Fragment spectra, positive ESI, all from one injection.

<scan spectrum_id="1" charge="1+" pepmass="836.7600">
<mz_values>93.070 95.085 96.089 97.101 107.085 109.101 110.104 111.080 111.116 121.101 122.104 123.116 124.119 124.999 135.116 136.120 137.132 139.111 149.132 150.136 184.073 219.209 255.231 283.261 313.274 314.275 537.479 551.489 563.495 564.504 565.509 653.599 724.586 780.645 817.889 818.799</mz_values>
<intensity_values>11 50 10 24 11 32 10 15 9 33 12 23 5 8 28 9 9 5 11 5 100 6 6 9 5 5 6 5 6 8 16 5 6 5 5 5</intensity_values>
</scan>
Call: Small ions: 135.116 C10H15+, 123.116 C9H15+, 121.101 C9H13+, 111.116 C8H15+, 109.101 C8H13+, 107.085 C8H11+, 97.101 C7H13+, 95.085 C7H11+, 93.070 C7H9+. tR 70.2 min.

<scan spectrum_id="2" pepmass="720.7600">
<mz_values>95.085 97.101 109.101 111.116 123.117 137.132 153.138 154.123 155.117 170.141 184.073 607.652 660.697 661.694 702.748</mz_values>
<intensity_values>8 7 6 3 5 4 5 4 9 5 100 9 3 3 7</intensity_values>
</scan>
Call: Small ions: 109.101 C8H13+, 97.101 C7H13+, 95.085 C7H11+. tR 70.1 min.

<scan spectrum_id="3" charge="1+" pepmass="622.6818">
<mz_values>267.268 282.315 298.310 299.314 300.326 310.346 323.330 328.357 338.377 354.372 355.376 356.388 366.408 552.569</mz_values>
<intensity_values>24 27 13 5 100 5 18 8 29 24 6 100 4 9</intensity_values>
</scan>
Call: Candidate ion formulas, none certain: C42H88NO+ (score 0.47, explains 85%). tR 70.5 min.

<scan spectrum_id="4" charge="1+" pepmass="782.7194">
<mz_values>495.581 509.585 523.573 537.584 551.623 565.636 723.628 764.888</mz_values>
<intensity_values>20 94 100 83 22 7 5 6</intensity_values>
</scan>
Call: Composition C48H96NO6+; not identified further. This scan alone may not settle the call. tR 69.7 min.

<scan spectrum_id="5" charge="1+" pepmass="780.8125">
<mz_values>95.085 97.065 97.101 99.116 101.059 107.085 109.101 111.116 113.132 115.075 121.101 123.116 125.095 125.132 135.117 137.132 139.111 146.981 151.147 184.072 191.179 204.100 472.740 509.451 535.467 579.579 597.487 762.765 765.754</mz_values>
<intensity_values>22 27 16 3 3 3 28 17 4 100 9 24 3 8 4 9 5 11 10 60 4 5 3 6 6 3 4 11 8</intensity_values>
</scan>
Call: Small ions: 125.132 C9H17+, 121.101 C9H13+, 111.116 C8H15+, 109.101 C8H13+, 97.101 C7H13+, 95.085 C7H11+. tR 70.3 min.

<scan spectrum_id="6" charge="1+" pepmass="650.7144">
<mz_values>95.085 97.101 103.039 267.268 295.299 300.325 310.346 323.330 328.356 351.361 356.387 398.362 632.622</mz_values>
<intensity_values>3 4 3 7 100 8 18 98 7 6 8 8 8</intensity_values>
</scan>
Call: Candidate ion formulas, none certain: C44H92NO+ (score 0.20, explains 85%). tR 69.9 min.

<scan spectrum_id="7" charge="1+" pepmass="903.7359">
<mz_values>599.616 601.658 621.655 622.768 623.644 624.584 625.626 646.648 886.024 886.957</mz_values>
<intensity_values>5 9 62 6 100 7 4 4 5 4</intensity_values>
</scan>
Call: C57H100NaO6+; most likely C57H100O6 as [M+Na]+. No structure assigned. Likely class: Glycerolipids. This scan alone may not settle the call. tR 70.0 min.
Fragment ions: 599.616: C42H79O+ | 601.658: C43H85+ | 621.655: C42H85O2+

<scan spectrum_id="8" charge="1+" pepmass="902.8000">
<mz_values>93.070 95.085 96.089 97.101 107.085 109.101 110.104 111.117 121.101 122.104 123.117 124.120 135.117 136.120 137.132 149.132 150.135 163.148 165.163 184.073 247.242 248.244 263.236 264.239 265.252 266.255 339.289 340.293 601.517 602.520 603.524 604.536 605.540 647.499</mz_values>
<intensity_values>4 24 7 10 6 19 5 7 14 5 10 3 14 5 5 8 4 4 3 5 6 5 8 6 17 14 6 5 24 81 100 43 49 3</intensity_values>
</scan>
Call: Small ions: 149.132 C11H17+, 135.117 C10H15+, 123.117 C9H15+, 121.101 C9H13+, 111.117 C8H15+, 109.101 C8H13+, 107.085 C8H11+, 97.101 C7H13+, 95.085 C7H11+. tR 70.5 min.

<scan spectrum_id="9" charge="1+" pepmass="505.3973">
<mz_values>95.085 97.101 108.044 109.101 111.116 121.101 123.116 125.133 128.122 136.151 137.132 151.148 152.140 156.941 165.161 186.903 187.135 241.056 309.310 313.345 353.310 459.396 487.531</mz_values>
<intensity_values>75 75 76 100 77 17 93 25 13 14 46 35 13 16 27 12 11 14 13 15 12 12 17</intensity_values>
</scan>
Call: Candidate ion formulas, none certain: C30H53N2O4+ (score 0.68, explains 73%). The first would be C30H52N2O4 as [M+H]+. If C30H53N2O4+: peaks explained: 459.396 C29H51N2O2+, 313.345 C21H45O+, 151.148 C11H19+, 137.132 C10H17+, 125.133 C9H17+, 123.116 C9H15+, 121.101 C9H13+, 111.116 C8H15+, 109.101 C8H13+, 108.044 C6H6NO+, 97.101 C7H13+, 95.085 C7H11+. tR 69.8 min.

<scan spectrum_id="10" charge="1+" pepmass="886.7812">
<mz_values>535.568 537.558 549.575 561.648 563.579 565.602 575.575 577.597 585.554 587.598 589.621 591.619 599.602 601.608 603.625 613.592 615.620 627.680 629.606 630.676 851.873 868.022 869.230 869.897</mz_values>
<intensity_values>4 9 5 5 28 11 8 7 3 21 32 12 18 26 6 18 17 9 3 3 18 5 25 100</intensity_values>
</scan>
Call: Ion formula probably C56H104NO6+. tR 70.5 min.

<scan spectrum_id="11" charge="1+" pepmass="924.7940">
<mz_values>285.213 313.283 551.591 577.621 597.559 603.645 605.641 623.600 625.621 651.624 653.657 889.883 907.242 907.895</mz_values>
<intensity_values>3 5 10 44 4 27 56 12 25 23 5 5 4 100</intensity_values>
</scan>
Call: Ion formula probably C59H106NO6+. This scan alone may not settle the call. tR 70.6 min.

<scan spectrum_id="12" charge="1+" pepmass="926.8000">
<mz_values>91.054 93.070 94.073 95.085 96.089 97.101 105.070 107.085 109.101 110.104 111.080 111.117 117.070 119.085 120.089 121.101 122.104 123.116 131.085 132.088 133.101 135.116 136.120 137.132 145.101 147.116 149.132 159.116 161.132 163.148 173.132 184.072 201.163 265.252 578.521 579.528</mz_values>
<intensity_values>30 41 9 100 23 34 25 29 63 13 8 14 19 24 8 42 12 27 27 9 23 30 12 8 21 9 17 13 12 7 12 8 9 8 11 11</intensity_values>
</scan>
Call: Small ions: 163.148 C12H19+, 161.132 C12H17+, 159.116 C12H15+, 149.132 C11H17+, 147.116 C11H15+, 145.101 C11H13+, 135.116 C10H15+, 133.101 C10H13+, 131.085 C10H11+, 123.116 C9H15+, 121.101 C9H13+, 119.085 C9H11+, 117.070 C9H9+, 111.117 C8H15+, 109.101 C8H13+, 107.085 C8H11+, 105.070 C8H9+, 97.101 C7H13+, 95.085 C7H11+, 93.070 C7H9+, 91.054 C7H7+. tR 70.3 min.

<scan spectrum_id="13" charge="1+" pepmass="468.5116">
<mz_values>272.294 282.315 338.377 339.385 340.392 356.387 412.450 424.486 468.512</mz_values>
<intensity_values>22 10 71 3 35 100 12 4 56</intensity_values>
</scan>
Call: C31H66NO+; most likely C31H66NO as [M]+. No structure assigned. Likely class: Organonitrogen compounds. tR 69.8 min.
Fragment ions: 272.294: C17H38NO+ | 282.315: C19H40N+ | 338.377: C23H48N+ | 340.392: C23H50N+ | 356.387: C23H50NO+ | 412.450: C27H58NO+ | 468.512: precursor

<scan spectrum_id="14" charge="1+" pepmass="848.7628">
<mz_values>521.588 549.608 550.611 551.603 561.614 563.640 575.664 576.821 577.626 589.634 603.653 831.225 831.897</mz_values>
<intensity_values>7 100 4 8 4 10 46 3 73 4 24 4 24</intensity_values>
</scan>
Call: Composition C53H102NO6+; not identified further. This scan alone may not settle the call. tR 70.3 min.

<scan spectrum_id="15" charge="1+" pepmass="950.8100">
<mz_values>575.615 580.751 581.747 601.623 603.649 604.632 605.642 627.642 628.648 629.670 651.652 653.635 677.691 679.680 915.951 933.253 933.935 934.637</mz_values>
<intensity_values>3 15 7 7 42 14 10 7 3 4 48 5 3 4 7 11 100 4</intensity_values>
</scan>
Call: Composition C61H108NO6+; not identified further. This scan alone may not settle the call. tR 70.4 min.

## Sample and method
Source: Homo sapiens
Acquired on: LTQ Orbitrap Velos
Preparation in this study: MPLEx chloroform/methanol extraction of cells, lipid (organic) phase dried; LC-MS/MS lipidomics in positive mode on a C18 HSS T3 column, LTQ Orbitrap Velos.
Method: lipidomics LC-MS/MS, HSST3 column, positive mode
Treatment: icMERS-CoV infection
Time: 0 h
Material: primary lung fibroblasts
Project: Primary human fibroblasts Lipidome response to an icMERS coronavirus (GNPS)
